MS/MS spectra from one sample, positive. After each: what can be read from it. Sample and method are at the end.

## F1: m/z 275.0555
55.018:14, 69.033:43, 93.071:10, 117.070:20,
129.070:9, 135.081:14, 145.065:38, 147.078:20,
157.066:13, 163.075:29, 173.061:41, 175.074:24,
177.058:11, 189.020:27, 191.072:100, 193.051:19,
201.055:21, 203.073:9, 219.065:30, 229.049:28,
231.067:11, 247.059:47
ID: Likely metal adduct ion. Estimated probability 0.63. It comes off at 1.5 min.

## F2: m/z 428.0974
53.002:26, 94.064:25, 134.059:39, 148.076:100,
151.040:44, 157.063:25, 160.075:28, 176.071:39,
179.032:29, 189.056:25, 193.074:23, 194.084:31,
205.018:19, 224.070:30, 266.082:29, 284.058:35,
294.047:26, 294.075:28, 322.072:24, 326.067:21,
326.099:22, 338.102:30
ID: Best ion formula, uncertain: C21H18NO9+. A better scan would help confirm this. Estimated probability 0.76. It comes off at 1.0 min.
Annotated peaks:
53.002 C3HO+
94.064 C6H8N+
134.059 C8H8NO+
148.076 C9H10NO+
151.040 C8H7O3+
157.063 C11H9O+
160.075 C10H10NO+
176.071 C10H10NO2+
179.032 C9H7O4+
224.070 C14H10NO2+
266.082 C16H12NO3+
284.058 C15H10NO5+
294.075 C17H12NO4+
322.072 C18H12NO5+
326.067 C17H12NO6+
338.102 C19H16NO5+

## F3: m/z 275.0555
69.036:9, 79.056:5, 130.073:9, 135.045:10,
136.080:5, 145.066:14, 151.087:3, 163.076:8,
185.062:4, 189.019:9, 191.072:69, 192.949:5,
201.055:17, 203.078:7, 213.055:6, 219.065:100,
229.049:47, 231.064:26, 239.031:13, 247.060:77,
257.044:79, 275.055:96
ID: Best ion formula, uncertain: C14H11O6+. Estimated probability 0.80. It comes off at 1.4 min.
Candidates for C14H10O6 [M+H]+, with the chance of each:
3,4,8,9-tetrahydroxy-1-methylbenzo[c]chromen-6-one, Cc1cc(O)c(O)c2oc(=O)c3cc(O)c(O)cc3c12 (6%)
3,4,9,10-tetrahydroxy-8-methylbenzo[c]chromen-6-one, Cc1cc2c(=O)oc3c(O)c(O)ccc3c2c(O)c1O (4%)
1,2,3-trihydroxy-6-methoxyxanthen-9-one, COc1ccc2c(=O)c3c(O)c(O)c(O)cc3oc2c1 (4%)
none of these (86%)
Annotated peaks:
79.056 C6H7+
135.045 C8H7O2+
201.055 C12H9O3+
213.055 C13H9O3+
219.065 C12H11O4+
229.049 C13H9O4+
231.064 C13H11O4+
247.060 C13H11O5+
257.044 C14H9O5+
275.055 precursor

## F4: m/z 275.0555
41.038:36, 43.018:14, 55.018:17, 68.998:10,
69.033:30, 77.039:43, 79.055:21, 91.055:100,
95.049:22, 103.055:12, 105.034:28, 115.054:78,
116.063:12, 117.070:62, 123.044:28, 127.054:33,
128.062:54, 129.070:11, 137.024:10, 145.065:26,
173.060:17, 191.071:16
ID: Best ion formula, uncertain: C14H11O6+. Estimated probability 0.74. It comes off at 1.5 min.
Annotated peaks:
41.038 C3H5+
43.018 C2H3O+
55.018 C3H3O+
68.998 C3HO2+
69.033 C4H5O+
77.039 C6H5+
79.055 C6H7+
91.055 C7H7+
95.049 C6H7O+
103.055 C8H7+
105.034 C7H5O+
115.054 C9H7+
123.044 C7H7O2+
127.054 C10H7+
129.070 C10H9+
137.024 C7H5O3+
145.065 C10H9O+
173.060 C11H9O2+
191.071 C11H11O3+

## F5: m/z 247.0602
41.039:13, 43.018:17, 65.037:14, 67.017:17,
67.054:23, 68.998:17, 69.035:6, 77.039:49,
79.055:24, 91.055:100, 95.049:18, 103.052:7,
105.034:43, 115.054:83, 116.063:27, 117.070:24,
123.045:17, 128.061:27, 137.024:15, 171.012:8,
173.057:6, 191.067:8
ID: C13H11O5+; most likely C13H10O5 as [M+H]+. No structure assigned. Estimated probability 0.80. It comes off at 1.4 min.
Candidates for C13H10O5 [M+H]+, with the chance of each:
7,8-dihydroxy-3,9-dimethylpyrano[4,3-b][1]benzofuran-1-one, Cc1cc2oc3cc(O)c(O)c(C)c3c2c(=O)o1 (9%)
6,7-dihydroxy-3,8-dimethylpyrano[4,3-b][1]benzofuran-1-one, Cc1cc2oc3c(O)c(O)c(C)cc3c2c(=O)o1 (5%)
Citromycin, Cc1cc(=O)c2c(o1)-c1cc(O)c(O)cc1OC2 (3%)
none of these (83%)
Annotated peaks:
41.039 C3H5+
43.018 C2H3O+
65.037 C5H5+
67.017 C4H3O+
67.054 C5H7+
68.998 C3HO2+
69.035 C4H5O+
77.039 C6H5+
79.055 C6H7+
91.055 C7H7+
95.049 C6H7O+
103.052 C8H7+
105.034 C7H5O+
115.054 C9H7+
117.070 C9H9+
123.045 C7H7O2+
137.024 C7H5O3+
173.057 C11H9O2+

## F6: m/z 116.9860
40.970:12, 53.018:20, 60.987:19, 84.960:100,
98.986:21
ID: Likely inorganic or metal-containing ion. A better scan would help confirm this. Estimated probability 0.75. It comes off at 1.6 min.

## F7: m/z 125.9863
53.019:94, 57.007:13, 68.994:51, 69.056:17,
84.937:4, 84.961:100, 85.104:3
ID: Likely inorganic or metal-containing ion. A better scan would help confirm this. Estimated probability 0.71. It comes off at 1.8 min.

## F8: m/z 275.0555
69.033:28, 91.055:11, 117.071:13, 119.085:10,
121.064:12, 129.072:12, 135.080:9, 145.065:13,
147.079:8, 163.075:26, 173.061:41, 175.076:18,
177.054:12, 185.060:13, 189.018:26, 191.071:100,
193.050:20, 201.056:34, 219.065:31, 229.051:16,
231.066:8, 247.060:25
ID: Likely metal adduct ion. Estimated probability 0.63. It comes off at 1.5 min.

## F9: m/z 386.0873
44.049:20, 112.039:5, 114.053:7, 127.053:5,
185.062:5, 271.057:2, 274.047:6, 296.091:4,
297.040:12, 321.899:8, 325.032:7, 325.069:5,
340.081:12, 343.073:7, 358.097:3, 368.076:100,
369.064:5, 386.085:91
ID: Best ion formula, uncertain: C19H16NO8+. A better scan would help confirm this. Estimated probability 0.81. It comes off at 1.2 min.
Candidates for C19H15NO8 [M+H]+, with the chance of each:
O=C(O)CN(CC(=O)O)Cc1cc2c(c(O)c1O)C(=O)c1ccccc1C2=O (23%)
none of these (77%)
Annotated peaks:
44.049 C2H6N+
112.039 C5H6NO2+
114.053 C5H8NO2+
127.053 C10H7+
297.040 C16H9O6+
325.032 C17H9O7+
325.069 C18H13O6+
340.081 C18H14NO6+
368.076 C19H14NO7+
369.064 C19H13O8+
386.085 precursor

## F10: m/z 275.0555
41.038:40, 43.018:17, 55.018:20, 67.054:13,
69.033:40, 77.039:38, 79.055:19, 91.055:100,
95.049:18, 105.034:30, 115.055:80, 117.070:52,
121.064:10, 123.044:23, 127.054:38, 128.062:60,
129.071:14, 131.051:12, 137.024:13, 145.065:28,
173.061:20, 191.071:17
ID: Best ion formula, uncertain: C14H11O6+. Estimated probability 0.74. It comes off at 1.5 min.
Annotated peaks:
41.038 C3H5+
43.018 C2H3O+
55.018 C3H3O+
69.033 C4H5O+
77.039 C6H5+
79.055 C6H7+
91.055 C7H7+
95.049 C6H7O+
105.034 C7H5O+
115.055 C9H7+
123.044 C7H7O2+
127.054 C10H7+
129.071 C10H9+
131.051 C9H7O+
137.024 C7H5O3+
145.065 C10H9O+
173.061 C11H9O2+
191.071 C11H11O3+

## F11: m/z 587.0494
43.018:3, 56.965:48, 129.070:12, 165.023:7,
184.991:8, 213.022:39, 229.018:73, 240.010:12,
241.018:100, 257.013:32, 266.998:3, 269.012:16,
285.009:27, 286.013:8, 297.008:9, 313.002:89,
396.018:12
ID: Ranked ion formulas (unconfirmed): C22H19O19+, score 0.37. It comes off at 1.5 min.

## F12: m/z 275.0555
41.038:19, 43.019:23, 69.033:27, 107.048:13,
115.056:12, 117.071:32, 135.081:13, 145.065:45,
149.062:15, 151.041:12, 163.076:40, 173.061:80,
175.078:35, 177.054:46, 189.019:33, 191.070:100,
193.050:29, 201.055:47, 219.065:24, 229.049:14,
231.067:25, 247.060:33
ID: Likely metal adduct ion. Estimated probability 0.63. It comes off at 1.4 min.

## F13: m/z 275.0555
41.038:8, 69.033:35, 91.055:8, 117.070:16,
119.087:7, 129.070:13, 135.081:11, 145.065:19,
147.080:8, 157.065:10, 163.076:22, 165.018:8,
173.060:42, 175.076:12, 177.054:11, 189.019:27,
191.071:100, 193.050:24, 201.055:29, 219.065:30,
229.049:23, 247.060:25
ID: Likely metal adduct ion. Estimated probability 0.63. It comes off at 1.5 min.

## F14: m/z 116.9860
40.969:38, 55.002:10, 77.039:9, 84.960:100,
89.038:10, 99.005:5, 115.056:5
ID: Likely inorganic or metal-containing ion. A better scan would help confirm this. Estimated probability 0.67. It comes off at 1.3 min.

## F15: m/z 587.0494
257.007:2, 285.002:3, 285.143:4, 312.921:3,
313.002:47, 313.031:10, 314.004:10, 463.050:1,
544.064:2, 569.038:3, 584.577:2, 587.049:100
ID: Ranked ion formulas (unconfirmed): C22H24BrN2O12+, score 0.12. It comes off at 1.4 min.

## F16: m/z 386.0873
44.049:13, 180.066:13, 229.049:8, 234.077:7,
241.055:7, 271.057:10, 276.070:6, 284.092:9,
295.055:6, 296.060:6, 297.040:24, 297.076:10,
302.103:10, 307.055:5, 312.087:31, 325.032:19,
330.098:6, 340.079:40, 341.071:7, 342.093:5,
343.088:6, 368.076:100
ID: Best ion formula, uncertain: C19H16NO8+. Estimated probability 0.56. It comes off at 1.2 min.
Annotated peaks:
44.049 C2H6N+
180.066 C9H10NO3+
229.049 C13H9O4+
234.077 C12H12NO4+
271.057 C15H11O5+
284.092 C16H14NO4+
297.040 C16H9O6+
297.076 C17H13O5+
302.103 C16H16NO5+
312.087 C17H14NO5+
325.032 C17H9O7+
330.098 C17H16NO6+
340.079 C18H14NO6+
342.093 C18H16NO6+
368.076 C19H14NO7+

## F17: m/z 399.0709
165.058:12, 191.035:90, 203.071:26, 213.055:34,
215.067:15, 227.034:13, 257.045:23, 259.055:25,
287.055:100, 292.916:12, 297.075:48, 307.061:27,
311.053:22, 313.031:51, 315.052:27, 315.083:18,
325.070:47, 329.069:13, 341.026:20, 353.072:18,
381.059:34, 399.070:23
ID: Best ion formula, uncertain: C20H15O9+. Estimated probability 0.79. It comes off at 1.6 min.
Annotated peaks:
191.035 C10H7O4+
203.071 C12H11O3+
213.055 C13H9O3+
215.067 C13H11O3+
227.034 C13H7O4+
257.045 C14H9O5+
287.055 C15H11O6+
297.075 C17H13O5+
307.061 C18H11O5+
311.053 C17H11O6+
313.031 C16H9O7+
315.052 C16H11O7+
315.083 C17H15O6+
325.070 C18H13O6+
341.026 C17H9O8+
381.059 C20H13O8+
399.070 precursor

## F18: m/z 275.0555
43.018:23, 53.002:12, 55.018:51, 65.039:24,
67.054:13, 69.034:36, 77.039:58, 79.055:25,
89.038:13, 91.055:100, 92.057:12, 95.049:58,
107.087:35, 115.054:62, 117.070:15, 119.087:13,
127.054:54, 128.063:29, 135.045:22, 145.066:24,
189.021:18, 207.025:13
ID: Best ion formula, uncertain: C14H11O6+. Estimated probability 0.74. It comes off at 1.6 min.
Annotated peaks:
43.018 C2H3O+
53.002 C3HO+
55.018 C3H3O+
65.039 C5H5+
69.034 C4H5O+
77.039 C6H5+
79.055 C6H7+
89.038 C7H5+
91.055 C7H7+
95.049 C6H7O+
115.054 C9H7+
127.054 C10H7+
135.045 C8H7O2+
145.066 C10H9O+

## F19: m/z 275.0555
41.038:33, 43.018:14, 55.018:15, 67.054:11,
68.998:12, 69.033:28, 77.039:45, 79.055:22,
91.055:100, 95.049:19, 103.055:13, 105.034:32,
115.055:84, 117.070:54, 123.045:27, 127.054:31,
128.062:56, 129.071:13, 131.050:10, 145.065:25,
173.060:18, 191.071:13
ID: Best ion formula, uncertain: C14H11O6+. Estimated probability 0.74. It comes off at 1.4 min.
Annotated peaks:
41.038 C3H5+
43.018 C2H3O+
55.018 C3H3O+
68.998 C3HO2+
69.033 C4H5O+
77.039 C6H5+
79.055 C6H7+
91.055 C7H7+
95.049 C6H7O+
103.055 C8H7+
105.034 C7H5O+
115.055 C9H7+
123.045 C7H7O2+
127.054 C10H7+
129.071 C10H9+
131.050 C9H7O+
145.065 C10H9O+
173.060 C11H9O2+
191.071 C11H11O3+

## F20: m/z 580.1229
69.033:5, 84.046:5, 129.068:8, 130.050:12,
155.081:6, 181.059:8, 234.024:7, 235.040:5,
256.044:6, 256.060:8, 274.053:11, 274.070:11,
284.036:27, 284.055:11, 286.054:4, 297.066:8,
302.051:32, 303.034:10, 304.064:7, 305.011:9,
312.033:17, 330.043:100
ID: Best ion formula, uncertain: C24H26N3O12S+. Estimated probability 0.74. It comes off at 1.0 min.
Annotated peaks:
69.033 C4H5O+
84.046 C4H6NO+
129.068 C10H9+
130.050 C5H8NO3+
155.081 C7H11N2O2+
181.059 C8H9N2O3+

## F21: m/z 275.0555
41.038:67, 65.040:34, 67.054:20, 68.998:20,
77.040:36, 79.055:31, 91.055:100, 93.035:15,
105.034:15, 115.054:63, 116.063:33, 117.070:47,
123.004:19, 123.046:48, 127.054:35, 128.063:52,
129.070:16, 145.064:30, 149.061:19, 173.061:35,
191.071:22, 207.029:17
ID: Best ion formula, uncertain: C14H11O6+. Estimated probability 0.74. It comes off at 1.4 min.
Annotated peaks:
41.038 C3H5+
65.040 C5H5+
68.998 C3HO2+
77.040 C6H5+
79.055 C6H7+
91.055 C7H7+
93.035 C6H5O+
105.034 C7H5O+
115.054 C9H7+
127.054 C10H7+
129.070 C10H9+
145.064 C10H9O+
173.061 C11H9O2+
191.071 C11H11O3+
207.029 C10H7O5+

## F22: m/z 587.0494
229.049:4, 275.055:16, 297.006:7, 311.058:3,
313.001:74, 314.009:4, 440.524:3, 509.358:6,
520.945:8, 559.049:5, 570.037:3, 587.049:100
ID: Ranked ion formulas (unconfirmed): C22H19O19+, score 0.39. It comes off at 1.5 min.

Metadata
Source: Penicillium atrosanguineum
MS platform: 6545 Q-TOF LC/MS
Strain: 34669
Genotype: wild type
Extract: diluted in acetonitrile
Time: 11 days
Medium: CY90
Data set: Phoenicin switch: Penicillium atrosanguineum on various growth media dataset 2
